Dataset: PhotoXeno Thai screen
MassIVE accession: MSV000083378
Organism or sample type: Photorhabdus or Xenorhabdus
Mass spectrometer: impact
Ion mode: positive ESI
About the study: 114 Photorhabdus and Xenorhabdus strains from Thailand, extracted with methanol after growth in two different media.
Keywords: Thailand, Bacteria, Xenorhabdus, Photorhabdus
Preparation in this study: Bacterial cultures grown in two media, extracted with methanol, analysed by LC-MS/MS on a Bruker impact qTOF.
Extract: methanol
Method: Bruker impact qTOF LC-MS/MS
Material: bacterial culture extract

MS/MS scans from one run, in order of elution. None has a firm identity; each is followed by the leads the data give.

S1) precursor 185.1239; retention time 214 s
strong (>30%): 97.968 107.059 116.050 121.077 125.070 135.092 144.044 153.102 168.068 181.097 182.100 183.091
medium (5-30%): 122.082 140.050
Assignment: Formula: undetermined. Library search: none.

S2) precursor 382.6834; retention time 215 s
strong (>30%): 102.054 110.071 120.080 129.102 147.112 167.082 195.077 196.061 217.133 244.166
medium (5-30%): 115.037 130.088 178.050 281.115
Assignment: Fragments with one fitting formula: 102.054 C4H8NO2+. Formula: undetermined. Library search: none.

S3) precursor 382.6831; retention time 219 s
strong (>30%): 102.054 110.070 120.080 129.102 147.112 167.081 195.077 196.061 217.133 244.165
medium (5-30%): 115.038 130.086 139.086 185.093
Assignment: Fragments with one fitting formula: 102.054 C4H8NO2+. Formula: undetermined. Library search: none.

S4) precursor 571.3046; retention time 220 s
strong (>30%): 120.080 217.133 [C13H17N2O+] 226.119 230.114 245.128 331.161 428.214
medium (5-30%): 98.059 [C5H8NO+] 126.054 [C6H8NO2+] 198.124 216.098 217.082 234.108 [C8H16N3O5+] 429.217
Assignment: [M+H]+ of C25H42N6O9; a weak lead is CCC(C)C(NC(=O)C(N)CCC(=O)O)C(=O)NC(C(=O)N1CCCC1C(=O)NC(CC(N)=O)C(=O)O)C(C)C or something close to it. A better scan would help confirm this. (p = 0.50).
Chance of each structure for C25H42N6O9 [M+H]+: CCC(C)C(NC(=O)C(N)CCC(=O)O)C(=O)NC(C(=O)N1CCCC1C(=O)NC(CC(N)=O)C(=O)O)C(C)C, p=0.11 | not listed, p=0.89

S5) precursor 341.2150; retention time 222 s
strong (>30%): 110.071 [C5H8N3+] 116.070 [C5H10NO2+] 129.102 [C6H13N2O+] 156.076 [C6H10N3O2+] 169.134 [C9H17N2O+] 201.123 [C9H17N2O3+] 226.119
medium (5-30%): 115.085 [C5H11N2O+] 120.081 147.112 [C6H15N2O2+] 197.129 [C10H17N2O2+] 244.166 [C11H22N3O3+ (C5H7NO lost)] 258.145 285.177 [C14H25N2O4+ (C2H4N2 lost)]
Assignment: C16H29N4O4+; most likely C16H28N4O4 as [M+H]+. No structure assigned. A better scan would help confirm this. (p = 0.82).
Chance of each structure for C16H28N4O4 [M+H]+: Pro-Lys-Pro, NCCCCC(NC(=O)C1CCCN1)C(=O)N1CCCC1C(=O)O, p=0.36 | prolylprolyllysine, NCCCCC(NC(=O)C1CCCN1C(=O)C1CCCN1)C(=O)O, p=0.04 | not listed, p=0.60

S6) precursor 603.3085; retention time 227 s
strong (>30%): 244.129 331.161 603.313 [C29H43N6O8+ precursor]
medium (5-30%): 136.075 [C8H10NO+] 147.076 [C5H11N2O3+] 155.081 [C7H11N2O2+] 169.133 [C9H17N2O+] 197.128 [C10H17N2O2+] 212.103 [C9H14N3O3+] 233.129 245.132 261.123 332.163 407.193
Assignment: [M+H]+ of C29H42N6O8; probably CC(C)C(N)C(=O)N1CCCC1C(=O)NC(Cc1ccc(O)cc1)C(=O)N1CCCC1C(=O)NC(CCC(N)=O)C(=O)O or a near isomer. (p = 0.75).
Chance of each structure for C29H42N6O8 [M+H]+: CC(C)C(N)C(=O)N1CCCC1C(=O)NC(Cc1ccc(O)cc1)C(=O)N1CCCC1C(=O)NC(CCC(N)=O)C(=O)O, p=0.75 | not listed, p=0.25

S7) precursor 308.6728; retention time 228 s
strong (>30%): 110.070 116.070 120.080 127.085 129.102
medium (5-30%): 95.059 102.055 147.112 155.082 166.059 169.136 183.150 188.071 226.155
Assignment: Fragments with one fitting formula: 102.055 C4H8NO2+. Formula: undetermined. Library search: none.

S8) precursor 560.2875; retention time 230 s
strong (>30%): 217.119 231.097 [C9H15N2O5+]
medium (5-30%): 203.103 [C8H15N2O4+] 218.122 244.129
weak (<5%): 102.053 [C4H8NO2+] 128.069 [C6H10NO2+] 129.102 [C6H13N2O+] 170.080 [C8H12NO3+] 185.092 199.107 201.123 330.204 [C20H28NO3+] 344.182 [C15H26N3O6+]
Assignment: C24H42N5O10+; most likely C24H41N5O10 as [M+H]+. No structure assigned. Likely class: Polypeptides. (p = 0.90).
Chance of each structure for C24H41N5O10 [M+H]+: CCC(C)C(NC(=O)C(CCC(=O)O)NC(=O)C(N)C(C)O)C(=O)N1CCCC1C(=O)NC(C(=O)O)C(C)O (in silico), p=0.10 | CC(C)CC(NC(=O)C(CCC(=O)O)NC(=O)C(N)C(C)O)C(=O)N1CCCC1C(=O)NC(C(=O)O)C(C)O (in silico), p=0.05 | not listed, p=0.85
